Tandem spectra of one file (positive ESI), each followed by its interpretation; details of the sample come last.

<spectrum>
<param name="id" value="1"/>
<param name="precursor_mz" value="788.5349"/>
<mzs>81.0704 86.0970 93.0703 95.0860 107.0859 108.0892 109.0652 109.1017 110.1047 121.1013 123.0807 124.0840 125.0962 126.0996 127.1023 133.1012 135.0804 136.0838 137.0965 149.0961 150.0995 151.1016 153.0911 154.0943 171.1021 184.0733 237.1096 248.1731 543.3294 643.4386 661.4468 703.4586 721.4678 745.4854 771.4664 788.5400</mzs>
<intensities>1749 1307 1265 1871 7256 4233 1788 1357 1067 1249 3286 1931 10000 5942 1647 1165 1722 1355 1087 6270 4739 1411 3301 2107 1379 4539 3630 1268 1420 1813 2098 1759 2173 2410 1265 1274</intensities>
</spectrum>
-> Fragments with one fitting formula: 171.1021 C9H15O3+, 149.0961 C10H13O+, 137.0965 C9H13O+, 135.0804 C9H11O+, 133.1012 C10H13+, 125.0962 C8H13O+, 123.0807 C8H11O+, 121.1013 C9H13+, 109.1017 C8H13+, 109.0652 C7H9O+, 107.0859 C8H11+, 95.0860 C7H11+, 93.0703 C7H9+, 86.0970 C5H12N+, 81.0704 C6H9+. No formula scored well. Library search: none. Retention 779 s.

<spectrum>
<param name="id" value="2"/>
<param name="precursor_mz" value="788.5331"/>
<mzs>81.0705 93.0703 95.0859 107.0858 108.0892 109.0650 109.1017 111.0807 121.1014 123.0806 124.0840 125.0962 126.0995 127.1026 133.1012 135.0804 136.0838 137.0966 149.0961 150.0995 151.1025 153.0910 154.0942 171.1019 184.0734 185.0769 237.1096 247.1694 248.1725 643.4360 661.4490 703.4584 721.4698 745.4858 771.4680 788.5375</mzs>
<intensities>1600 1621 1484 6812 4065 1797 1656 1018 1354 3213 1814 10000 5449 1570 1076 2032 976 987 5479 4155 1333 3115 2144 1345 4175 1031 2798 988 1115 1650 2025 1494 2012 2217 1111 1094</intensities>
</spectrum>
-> Fragments with one fitting formula: 171.1019 C9H15O3+, 149.0961 C10H13O+, 137.0966 C9H13O+, 135.0804 C9H11O+, 133.1012 C10H13+, 125.0962 C8H13O+, 123.0806 C8H11O+, 121.1014 C9H13+, 111.0807 C7H11O+, 109.1017 C8H13+, 109.0650 C7H9O+, 107.0858 C8H11+, 95.0859 C7H11+, 93.0703 C7H9+, 81.0705 C6H9+. No formula scored well. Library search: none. Retention 779 s.

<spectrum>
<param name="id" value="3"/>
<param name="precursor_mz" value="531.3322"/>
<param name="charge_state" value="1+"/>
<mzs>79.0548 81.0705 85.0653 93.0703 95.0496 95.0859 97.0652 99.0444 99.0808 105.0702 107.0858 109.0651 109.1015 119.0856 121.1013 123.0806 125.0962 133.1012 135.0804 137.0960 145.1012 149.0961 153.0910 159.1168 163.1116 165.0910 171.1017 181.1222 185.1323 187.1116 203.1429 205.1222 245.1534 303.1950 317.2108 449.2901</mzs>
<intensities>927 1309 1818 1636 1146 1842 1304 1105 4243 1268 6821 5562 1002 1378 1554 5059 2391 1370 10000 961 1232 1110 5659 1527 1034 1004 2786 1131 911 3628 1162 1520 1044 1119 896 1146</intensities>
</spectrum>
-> Ion formula probably C31H47O7+. Confidence 0.81. Retention 781 s.
Annotated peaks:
  79.0548: C6H7+
  81.0705: C6H9+
  85.0653: C5H9O+
  93.0703: C7H9+
  95.0496: C6H7O+
  95.0859: C7H11+
  97.0652: C6H9O+
  99.0444: C5H7O2+
  99.0808: C6H11O+
  105.0702: C8H9+
  107.0858: C8H11+
  109.0651: C7H9O+
  109.1015: C8H13+
  119.0856: C9H11+
  121.1013: C9H13+
  123.0806: C8H11O+
  125.0962: C8H13O+
  133.1012: C10H13+
  135.0804: C9H11O+
  137.0960: C9H13O+
  145.1012: C11H13+
  149.0961: C10H13O+
  153.0910: C9H13O2+
  159.1168: C12H15+
  163.1116: C11H15O+
  165.0910: C10H13O2+
  171.1017: C9H15O3+
  181.1222: C11H17O2+
  185.1323: C14H17+
  187.1116: C13H15O+
  203.1429: C14H19O+
  205.1222: C13H17O2+
  245.1534: C16H21O2+
  303.1950: C19H27O3+
  317.2108: C20H29O3+
  449.2901: C26H41O6+ loss of C5H6O

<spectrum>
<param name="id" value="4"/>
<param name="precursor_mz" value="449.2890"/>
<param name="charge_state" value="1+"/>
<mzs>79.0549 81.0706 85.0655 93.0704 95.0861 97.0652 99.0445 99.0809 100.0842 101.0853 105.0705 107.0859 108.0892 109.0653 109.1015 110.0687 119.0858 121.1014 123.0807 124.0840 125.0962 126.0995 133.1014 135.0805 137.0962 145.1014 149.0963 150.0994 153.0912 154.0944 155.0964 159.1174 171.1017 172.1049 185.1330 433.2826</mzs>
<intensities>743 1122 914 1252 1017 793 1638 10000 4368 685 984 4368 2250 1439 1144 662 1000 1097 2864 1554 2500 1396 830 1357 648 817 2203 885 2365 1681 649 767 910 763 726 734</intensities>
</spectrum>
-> Fragments with one fitting formula: 171.1017 C9H15O3+, 159.1174 C12H15+, 149.0963 C10H13O+, 145.1014 C11H13+, 137.0962 C9H13O+, 135.0805 C9H11O+, 133.1014 C10H13+, 125.0962 C8H13O+, 123.0807 C8H11O+, 121.1014 C9H13+, 119.0858 C9H11+, 109.1015 C8H13+, 109.0653 C7H9O+, 107.0859 C8H11+, 105.0705 C8H9+, 99.0809 C6H11O+, 99.0445 C5H7O2+, 97.0652 C6H9O+, 95.0861 C7H11+, 93.0704 C7H9+, 85.0655 C5H9O+. No formula scored well. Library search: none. Retention 783 s.

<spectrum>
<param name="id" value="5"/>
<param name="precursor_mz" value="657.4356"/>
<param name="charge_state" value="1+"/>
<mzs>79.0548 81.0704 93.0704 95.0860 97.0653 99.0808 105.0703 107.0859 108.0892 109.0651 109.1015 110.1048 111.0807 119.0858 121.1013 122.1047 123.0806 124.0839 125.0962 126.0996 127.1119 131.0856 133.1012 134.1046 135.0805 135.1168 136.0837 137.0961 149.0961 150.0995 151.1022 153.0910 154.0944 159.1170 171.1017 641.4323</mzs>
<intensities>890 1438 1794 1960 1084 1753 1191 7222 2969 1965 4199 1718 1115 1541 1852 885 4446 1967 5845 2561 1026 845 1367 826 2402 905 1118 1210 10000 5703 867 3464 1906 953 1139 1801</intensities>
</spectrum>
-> [M+H]+ of C39H60O8; a weak lead is C=CC=CCCC1OC2CCC3(C)OC4C(O)CC5(C)OC(CCC=C(C)C(C)=CC=O)C(C)CC5OC4CC3OC2CCC1(C)O or something close to it. Confidence 0.51. Retention 784 s.
Annotated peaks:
  79.0548: C6H7+
  81.0704: C6H9+
  93.0704: C7H9+
  95.0860: C7H11+
  97.0653: C6H9O+
  99.0808: C6H11O+
  105.0703: C8H9+
  107.0859: C8H11+
  109.0651: C7H9O+
  109.1015: C8H13+
  111.0807: C7H11O+
  119.0858: C9H11+
  121.1013: C9H13+
  123.0806: C8H11O+
  125.0962: C8H13O+
  127.1119: C8H15O+
  131.0856: C10H11+
  133.1012: C10H13+
  135.0805: C9H11O+
  135.1168: C10H15+
  137.0961: C9H13O+
  149.0961: C10H13O+
  153.0910: C9H13O2+
  159.1170: C12H15+
  171.1017: C9H15O3+
Structure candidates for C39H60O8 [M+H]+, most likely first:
  0.17 C=CC=CCCC1OC2CCC3(C)OC4C(O)CC5(C)OC(CCC=C(C)C(C)=CC=O)C(C)CC5OC4CC3OC2CCC1(C)O
  0.10 C=CC=CCCC1CC(C)(O)CC2OC3CC4OC5CC(C)C(CCC=C(C)C(C)=CC=O)OC5(C)CC(O)C4OC3(C)CCC2O1
  0.73 something else

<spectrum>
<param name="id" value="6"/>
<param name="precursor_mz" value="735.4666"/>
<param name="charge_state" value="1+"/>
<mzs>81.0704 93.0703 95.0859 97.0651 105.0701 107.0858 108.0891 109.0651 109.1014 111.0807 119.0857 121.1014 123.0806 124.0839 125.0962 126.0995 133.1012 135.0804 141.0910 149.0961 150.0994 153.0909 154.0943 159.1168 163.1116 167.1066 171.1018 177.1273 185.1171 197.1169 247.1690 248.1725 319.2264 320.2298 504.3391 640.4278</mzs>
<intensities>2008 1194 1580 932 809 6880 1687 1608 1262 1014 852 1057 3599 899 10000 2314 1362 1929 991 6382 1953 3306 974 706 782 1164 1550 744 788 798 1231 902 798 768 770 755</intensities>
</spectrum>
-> Ion C41H67O11+, likely [M+H]+ of C41H66O11; structure open. Confidence 0.84. Retention 784 s.
Annotated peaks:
  81.0704: C6H9+
  93.0703: C7H9+
  95.0859: C7H11+
  97.0651: C6H9O+
  105.0701: C8H9+
  107.0858: C8H11+
  109.0651: C7H9O+
  109.1014: C8H13+
  111.0807: C7H11O+
  119.0857: C9H11+
  121.1014: C9H13+
  123.0806: C8H11O+
  125.0962: C8H13O+
  133.1012: C10H13+
  135.0804: C9H11O+
  141.0910: C8H13O2+
  149.0961: C10H13O+
  153.0909: C9H13O2+
  159.1168: C12H15+
  163.1116: C11H15O+
  167.1066: C10H15O2+
  171.1018: C9H15O3+
  177.1273: C12H17O+
  185.1171: C10H17O3+
  197.1169: C11H17O3+
  247.1690: C16H23O2+
  319.2264: C20H31O3+

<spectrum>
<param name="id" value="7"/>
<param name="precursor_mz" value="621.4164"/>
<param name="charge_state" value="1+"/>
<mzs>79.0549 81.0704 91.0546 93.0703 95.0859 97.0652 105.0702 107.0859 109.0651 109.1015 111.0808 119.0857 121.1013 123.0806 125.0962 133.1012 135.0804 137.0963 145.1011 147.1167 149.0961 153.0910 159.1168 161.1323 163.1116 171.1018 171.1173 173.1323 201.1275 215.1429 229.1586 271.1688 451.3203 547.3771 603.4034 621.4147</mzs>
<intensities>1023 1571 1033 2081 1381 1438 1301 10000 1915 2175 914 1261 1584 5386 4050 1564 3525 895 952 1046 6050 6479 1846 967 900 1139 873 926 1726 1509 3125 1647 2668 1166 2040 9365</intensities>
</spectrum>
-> Fragments with one fitting formula: 173.1323 C13H17+, 171.1173 C13H15+, 171.1018 C9H15O3+, 163.1116 C11H15O+, 161.1323 C12H17+, 159.1168 C12H15+, 149.0961 C10H13O+, 147.1167 C11H15+, 145.1011 C11H13+, 137.0963 C9H13O+, 135.0804 C9H11O+, 133.1012 C10H13+, 125.0962 C8H13O+, 123.0806 C8H11O+, 121.1013 C9H13+, 119.0857 C9H11+, 111.0808 C7H11O+, 109.1015 C8H13+, 109.0651 C7H9O+, 107.0859 C8H11+, 105.0702 C8H9+, 97.0652 C6H9O+, 95.0859 C7H11+, 93.0703 C7H9+, 91.0546 C7H7+, 81.0704 C6H9+, 79.0549 C6H7+. Tentative formulas, best first: C39H57O6+ (score 0.49, explains 100%). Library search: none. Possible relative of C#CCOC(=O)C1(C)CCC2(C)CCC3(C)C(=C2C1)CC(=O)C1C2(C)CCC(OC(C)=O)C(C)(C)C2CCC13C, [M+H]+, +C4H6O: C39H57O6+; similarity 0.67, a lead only. Retention 786 s.

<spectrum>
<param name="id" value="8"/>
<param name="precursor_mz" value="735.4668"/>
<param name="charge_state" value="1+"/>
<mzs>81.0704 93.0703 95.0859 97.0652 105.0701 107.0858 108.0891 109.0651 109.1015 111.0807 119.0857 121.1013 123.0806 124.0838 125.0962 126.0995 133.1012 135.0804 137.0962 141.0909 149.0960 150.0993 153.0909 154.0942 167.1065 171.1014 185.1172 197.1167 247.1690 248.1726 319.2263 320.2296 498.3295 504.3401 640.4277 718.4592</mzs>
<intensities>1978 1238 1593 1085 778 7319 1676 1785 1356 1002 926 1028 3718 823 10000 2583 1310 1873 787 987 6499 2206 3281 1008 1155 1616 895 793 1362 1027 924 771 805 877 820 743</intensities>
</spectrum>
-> Ion C41H67O11+, likely [M+H]+ of C41H66O11; structure open. Confidence 0.84. Retention 786 s.
Annotated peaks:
  81.0704: C6H9+
  93.0703: C7H9+
  95.0859: C7H11+
  97.0652: C6H9O+
  105.0701: C8H9+
  107.0858: C8H11+
  109.0651: C7H9O+
  109.1015: C8H13+
  111.0807: C7H11O+
  119.0857: C9H11+
  121.1013: C9H13+
  123.0806: C8H11O+
  125.0962: C8H13O+
  133.1012: C10H13+
  135.0804: C9H11O+
  137.0962: C9H13O+
  141.0909: C8H13O2+
  149.0960: C10H13O+
  153.0909: C9H13O2+
  167.1065: C10H15O2+
  171.1014: C9H15O3+
  185.1172: C10H17O3+
  197.1167: C11H17O3+
  247.1690: C16H23O2+
  319.2263: C20H31O3+

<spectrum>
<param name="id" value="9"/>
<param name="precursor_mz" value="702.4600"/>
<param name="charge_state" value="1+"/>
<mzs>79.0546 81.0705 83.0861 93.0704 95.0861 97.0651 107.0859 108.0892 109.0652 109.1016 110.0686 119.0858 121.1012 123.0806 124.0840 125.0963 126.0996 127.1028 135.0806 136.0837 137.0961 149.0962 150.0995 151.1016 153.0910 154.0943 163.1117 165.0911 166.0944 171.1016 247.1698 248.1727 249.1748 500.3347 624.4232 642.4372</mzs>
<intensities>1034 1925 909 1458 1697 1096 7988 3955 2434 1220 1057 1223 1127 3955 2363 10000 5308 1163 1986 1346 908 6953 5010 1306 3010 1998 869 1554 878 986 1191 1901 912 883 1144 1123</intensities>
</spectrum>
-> Fragments with one fitting formula: 171.1016 C9H15O3+, 163.1117 C11H15O+, 149.0962 C10H13O+, 137.0961 C9H13O+, 135.0806 C9H11O+, 125.0963 C8H13O+, 123.0806 C8H11O+, 121.1012 C9H13+, 119.0858 C9H11+, 109.1016 C8H13+, 109.0652 C7H9O+, 107.0859 C8H11+, 97.0651 C6H9O+, 95.0861 C7H11+, 93.0704 C7H9+, 83.0861 C6H11+, 81.0705 C6H9+, 79.0546 C6H7+. No formula scored well. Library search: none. Retention 788 s.

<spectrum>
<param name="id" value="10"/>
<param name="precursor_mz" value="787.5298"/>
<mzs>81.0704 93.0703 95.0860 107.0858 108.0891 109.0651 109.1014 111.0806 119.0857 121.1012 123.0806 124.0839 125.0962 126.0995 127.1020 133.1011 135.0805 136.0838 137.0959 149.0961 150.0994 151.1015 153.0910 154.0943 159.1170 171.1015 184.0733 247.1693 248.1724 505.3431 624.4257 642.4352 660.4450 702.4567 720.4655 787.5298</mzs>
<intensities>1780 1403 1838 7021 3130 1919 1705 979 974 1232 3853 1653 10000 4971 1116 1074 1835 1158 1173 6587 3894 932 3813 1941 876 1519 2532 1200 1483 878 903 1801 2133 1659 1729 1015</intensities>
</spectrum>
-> Fragments with one fitting formula: 171.1015 C9H15O3+, 159.1170 C12H15+, 149.0961 C10H13O+, 137.0959 C9H13O+, 135.0805 C9H11O+, 133.1011 C10H13+, 125.0962 C8H13O+, 123.0806 C8H11O+, 121.1012 C9H13+, 119.0857 C9H11+, 111.0806 C7H11O+, 109.1014 C8H13+, 109.0651 C7H9O+, 107.0858 C8H11+, 95.0860 C7H11+, 93.0703 C7H9+, 81.0704 C6H9+. No formula scored well. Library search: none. Retention 788 s.

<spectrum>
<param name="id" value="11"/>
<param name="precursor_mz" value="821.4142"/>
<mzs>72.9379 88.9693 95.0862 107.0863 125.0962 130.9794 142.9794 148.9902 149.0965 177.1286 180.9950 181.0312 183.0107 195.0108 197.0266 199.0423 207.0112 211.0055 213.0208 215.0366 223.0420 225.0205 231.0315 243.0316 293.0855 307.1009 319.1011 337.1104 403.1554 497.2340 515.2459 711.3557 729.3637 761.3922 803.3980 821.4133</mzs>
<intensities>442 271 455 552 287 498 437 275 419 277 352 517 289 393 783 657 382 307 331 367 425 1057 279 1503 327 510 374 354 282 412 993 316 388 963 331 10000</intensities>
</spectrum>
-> Fragments with one fitting formula: 149.0965 C10H13O+, 125.0962 C8H13O+, 95.0862 C7H11+. No formula scored well. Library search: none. Retention 790 s.

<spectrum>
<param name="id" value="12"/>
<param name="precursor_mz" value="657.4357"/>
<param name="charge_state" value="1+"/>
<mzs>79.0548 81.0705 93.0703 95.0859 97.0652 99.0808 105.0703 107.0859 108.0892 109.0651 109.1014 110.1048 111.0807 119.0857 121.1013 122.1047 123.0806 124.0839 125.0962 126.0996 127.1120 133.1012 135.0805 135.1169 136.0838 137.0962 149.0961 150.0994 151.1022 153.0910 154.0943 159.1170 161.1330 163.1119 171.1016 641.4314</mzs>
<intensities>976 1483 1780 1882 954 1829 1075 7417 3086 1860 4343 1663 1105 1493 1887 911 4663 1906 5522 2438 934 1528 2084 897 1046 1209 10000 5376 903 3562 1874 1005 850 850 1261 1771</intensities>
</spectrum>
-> [M+H]+ of C39H60O8; a weak lead is C=CC=CCCC1OC2CCC3(C)OC4C(O)CC5(C)OC(CCC=C(C)C(C)=CC=O)C(C)CC5OC4CC3OC2CCC1(C)O or something close to it. Confidence 0.51. Retention 791 s.
Annotated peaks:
  79.0548: C6H7+
  81.0705: C6H9+
  93.0703: C7H9+
  95.0859: C7H11+
  97.0652: C6H9O+
  99.0808: C6H11O+
  105.0703: C8H9+
  107.0859: C8H11+
  109.0651: C7H9O+
  109.1014: C8H13+
  111.0807: C7H11O+
  119.0857: C9H11+
  121.1013: C9H13+
  123.0806: C8H11O+
  125.0962: C8H13O+
  127.1120: C8H15O+
  133.1012: C10H13+
  135.0805: C9H11O+
  135.1169: C10H15+
  137.0962: C9H13O+
  149.0961: C10H13O+
  153.0910: C9H13O2+
  159.1170: C12H15+
  161.1330: C12H17+
  163.1119: C11H15O+
  171.1016: C9H15O3+
Structure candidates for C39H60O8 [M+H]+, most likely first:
  0.17 C=CC=CCCC1OC2CCC3(C)OC4C(O)CC5(C)OC(CCC=C(C)C(C)=CC=O)C(C)CC5OC4CC3OC2CCC1(C)O
  0.10 C=CC=CCCC1CC(C)(O)CC2OC3CC4OC5CC(C)C(CCC=C(C)C(C)=CC=O)OC5(C)CC(O)C4OC3(C)CCC2O1
  0.73 something else

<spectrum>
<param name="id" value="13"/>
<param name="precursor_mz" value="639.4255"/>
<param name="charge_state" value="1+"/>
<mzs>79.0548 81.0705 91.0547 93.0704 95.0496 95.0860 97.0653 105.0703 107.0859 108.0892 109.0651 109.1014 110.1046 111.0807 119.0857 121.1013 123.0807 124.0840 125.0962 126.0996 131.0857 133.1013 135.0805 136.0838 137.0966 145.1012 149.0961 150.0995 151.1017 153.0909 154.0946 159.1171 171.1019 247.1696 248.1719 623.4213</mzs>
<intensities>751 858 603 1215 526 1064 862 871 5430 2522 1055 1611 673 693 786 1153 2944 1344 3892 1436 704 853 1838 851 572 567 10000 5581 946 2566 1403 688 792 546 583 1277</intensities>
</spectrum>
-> Ion formula probably C39H59O7+. Another ion of the same compound would help confirm this. Confidence 0.77. Retention 793 s.
Annotated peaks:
  79.0548: C6H7+
  81.0705: C6H9+
  91.0547: C7H7+
  93.0704: C7H9+
  95.0496: C6H7O+
  95.0860: C7H11+
  97.0653: C6H9O+
  105.0703: C8H9+
  107.0859: C8H11+
  109.0651: C7H9O+
  109.1014: C8H13+
  111.0807: C7H11O+
  119.0857: C9H11+
  121.1013: C9H13+
  123.0807: C8H11O+
  125.0962: C8H13O+
  131.0857: C10H11+
  133.1013: C10H13+
  135.0805: C9H11O+
  137.0966: C9H13O+
  145.1012: C11H13+
  149.0961: C10H13O+
  153.0909: C9H13O2+
  159.1171: C12H15+
  171.1019: C9H15O3+
  247.1696: C16H23O2+

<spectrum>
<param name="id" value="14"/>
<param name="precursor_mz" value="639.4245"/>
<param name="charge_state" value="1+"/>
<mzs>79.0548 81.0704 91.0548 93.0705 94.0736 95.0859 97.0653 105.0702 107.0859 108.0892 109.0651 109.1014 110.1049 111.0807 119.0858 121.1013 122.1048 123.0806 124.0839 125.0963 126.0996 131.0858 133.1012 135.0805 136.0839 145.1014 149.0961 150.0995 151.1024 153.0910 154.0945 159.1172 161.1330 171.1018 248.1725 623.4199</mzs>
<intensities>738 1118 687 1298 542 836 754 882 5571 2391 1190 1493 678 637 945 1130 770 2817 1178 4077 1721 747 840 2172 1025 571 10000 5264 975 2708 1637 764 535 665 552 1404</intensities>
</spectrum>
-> Ion formula probably C39H59O7+. Another ion of the same compound would help confirm this. Confidence 0.72. Retention 794 s.
Annotated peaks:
  79.0548: C6H7+
  81.0704: C6H9+
  91.0548: C7H7+
  93.0705: C7H9+
  95.0859: C7H11+
  97.0653: C6H9O+
  105.0702: C8H9+
  107.0859: C8H11+
  109.0651: C7H9O+
  109.1014: C8H13+
  111.0807: C7H11O+
  119.0858: C9H11+
  121.1013: C9H13+
  123.0806: C8H11O+
  125.0963: C8H13O+
  131.0858: C10H11+
  133.1012: C10H13+
  135.0805: C9H11O+
  145.1014: C11H13+
  149.0961: C10H13O+
  153.0910: C9H13O2+
  159.1172: C12H15+
  161.1330: C12H17+
  171.1018: C9H15O3+

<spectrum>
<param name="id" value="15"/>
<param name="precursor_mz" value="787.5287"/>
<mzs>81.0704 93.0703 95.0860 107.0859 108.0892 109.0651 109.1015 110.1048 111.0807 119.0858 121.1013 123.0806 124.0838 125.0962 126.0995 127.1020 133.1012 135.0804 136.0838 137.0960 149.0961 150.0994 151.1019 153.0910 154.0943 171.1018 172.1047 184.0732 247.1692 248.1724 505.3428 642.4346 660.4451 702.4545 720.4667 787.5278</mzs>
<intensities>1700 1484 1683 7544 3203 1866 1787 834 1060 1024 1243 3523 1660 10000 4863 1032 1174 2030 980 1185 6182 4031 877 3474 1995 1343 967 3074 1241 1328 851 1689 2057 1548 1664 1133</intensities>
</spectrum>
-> Fragments with one fitting formula: 171.1018 C9H15O3+, 149.0961 C10H13O+, 137.0960 C9H13O+, 135.0804 C9H11O+, 133.1012 C10H13+, 125.0962 C8H13O+, 123.0806 C8H11O+, 121.1013 C9H13+, 119.0858 C9H11+, 111.0807 C7H11O+, 109.1015 C8H13+, 109.0651 C7H9O+, 107.0859 C8H11+, 95.0860 C7H11+, 93.0703 C7H9+, 81.0704 C6H9+. No formula scored well. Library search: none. Retention 795 s.

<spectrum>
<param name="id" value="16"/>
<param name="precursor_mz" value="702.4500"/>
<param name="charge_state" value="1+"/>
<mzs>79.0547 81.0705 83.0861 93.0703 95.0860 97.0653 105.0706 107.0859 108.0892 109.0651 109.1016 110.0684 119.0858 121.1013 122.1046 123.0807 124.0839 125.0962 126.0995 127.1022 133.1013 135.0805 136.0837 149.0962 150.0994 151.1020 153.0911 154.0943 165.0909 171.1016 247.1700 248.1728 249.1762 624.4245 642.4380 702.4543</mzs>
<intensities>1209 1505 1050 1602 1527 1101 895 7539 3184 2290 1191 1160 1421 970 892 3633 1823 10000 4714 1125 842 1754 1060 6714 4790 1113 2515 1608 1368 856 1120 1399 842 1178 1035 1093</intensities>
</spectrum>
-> Fragments with one fitting formula: 171.1016 C9H15O3+, 149.0962 C10H13O+, 135.0805 C9H11O+, 133.1013 C10H13+, 125.0962 C8H13O+, 123.0807 C8H11O+, 121.1013 C9H13+, 119.0858 C9H11+, 109.1016 C8H13+, 109.0651 C7H9O+, 107.0859 C8H11+, 105.0706 C8H9+, 97.0653 C6H9O+, 95.0860 C7H11+, 93.0703 C7H9+, 83.0861 C6H11+, 81.0705 C6H9+, 79.0547 C6H7+. No formula scored well. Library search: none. Retention 795 s.

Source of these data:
MS platform: Q Exactive
Medium: YMS
Run type: medium control
Extract: methanol
Study: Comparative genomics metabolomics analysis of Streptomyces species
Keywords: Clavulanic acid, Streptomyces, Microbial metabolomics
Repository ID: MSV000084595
